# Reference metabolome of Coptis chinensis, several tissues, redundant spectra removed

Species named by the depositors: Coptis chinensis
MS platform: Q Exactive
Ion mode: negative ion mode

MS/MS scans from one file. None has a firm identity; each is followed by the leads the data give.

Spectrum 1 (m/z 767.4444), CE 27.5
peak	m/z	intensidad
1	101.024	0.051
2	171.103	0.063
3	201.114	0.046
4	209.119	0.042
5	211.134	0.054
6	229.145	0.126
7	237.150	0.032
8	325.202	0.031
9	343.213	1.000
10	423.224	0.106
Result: Low-mass fragments fit 171.103 C9H15O3-, 101.024 C4H5O3-. No formula scored well. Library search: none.

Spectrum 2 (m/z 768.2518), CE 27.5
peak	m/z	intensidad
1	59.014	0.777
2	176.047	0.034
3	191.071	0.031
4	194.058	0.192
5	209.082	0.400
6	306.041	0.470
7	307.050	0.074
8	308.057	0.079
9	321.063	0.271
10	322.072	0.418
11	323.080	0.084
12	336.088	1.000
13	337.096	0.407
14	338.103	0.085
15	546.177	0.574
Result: Fragment formulas: 546.177 C30H28NO9-, 336.088 C19H14NO5-, 322.072 C18H12NO5-, 321.063 C15H13O8-, 209.082 C11H13O4-, 59.014 C2H3O2-. Best ion formula, uncertain: C38H42NO16-.

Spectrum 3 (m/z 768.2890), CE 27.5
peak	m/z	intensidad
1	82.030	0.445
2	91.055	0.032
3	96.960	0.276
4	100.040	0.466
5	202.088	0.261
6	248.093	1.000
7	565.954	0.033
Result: Low-mass fragments fit 100.040 C4H6NO2-, 82.030 C4H4NO-. No formula scored well. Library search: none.

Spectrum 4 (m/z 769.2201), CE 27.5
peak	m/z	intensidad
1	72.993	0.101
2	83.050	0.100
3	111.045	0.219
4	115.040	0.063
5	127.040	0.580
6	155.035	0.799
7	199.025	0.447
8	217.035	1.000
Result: Main product ions: 217.035 C8H9O7-, 199.025 C8H7O6-, 155.035 C7H7O4-, 127.040 C6H7O3-, 111.045 C6H7O2-, 72.993 C2HO3-. Best ion formula, uncertain: C34H41O20-.

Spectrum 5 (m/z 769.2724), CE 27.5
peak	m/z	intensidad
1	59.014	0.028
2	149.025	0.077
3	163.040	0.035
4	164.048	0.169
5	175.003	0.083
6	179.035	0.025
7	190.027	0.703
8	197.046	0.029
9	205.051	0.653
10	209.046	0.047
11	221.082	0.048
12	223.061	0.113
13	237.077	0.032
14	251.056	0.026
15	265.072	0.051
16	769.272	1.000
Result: Peaks explained: 223.061 C11H11O5-, 205.051 C11H9O4-, 149.025 C8H5O3-. Best ion formula, uncertain: C39H45O16-.

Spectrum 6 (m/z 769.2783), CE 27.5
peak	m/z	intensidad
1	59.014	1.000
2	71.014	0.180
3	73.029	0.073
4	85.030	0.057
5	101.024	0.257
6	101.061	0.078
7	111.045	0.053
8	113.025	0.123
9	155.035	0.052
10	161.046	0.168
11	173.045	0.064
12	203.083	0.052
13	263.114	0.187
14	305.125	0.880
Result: Low-mass fragments fit 113.025 C5H5O3-, 111.045 C6H7O2-, 101.061 C5H9O2-, 101.024 C4H5O3-, 85.030 C4H5O2-, 73.029 C3H5O2-, 71.014 C3H3O2-, 59.014 C2H3O2-. No formula scored well. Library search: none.

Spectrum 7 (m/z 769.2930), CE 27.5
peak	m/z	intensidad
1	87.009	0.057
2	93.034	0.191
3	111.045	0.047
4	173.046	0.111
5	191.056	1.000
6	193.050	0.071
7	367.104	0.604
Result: Low-mass fragments fit 93.034 C6H5O-, 87.009 C3H3O3-. No formula scored well. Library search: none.

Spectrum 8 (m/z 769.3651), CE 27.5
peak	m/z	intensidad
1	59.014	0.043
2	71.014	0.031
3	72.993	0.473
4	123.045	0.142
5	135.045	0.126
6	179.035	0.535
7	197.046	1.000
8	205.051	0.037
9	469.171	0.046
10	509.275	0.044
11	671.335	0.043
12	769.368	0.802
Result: Low-mass fragments fit 123.045 C7H7O2-, 72.993 C2HO3-. No formula scored well. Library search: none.
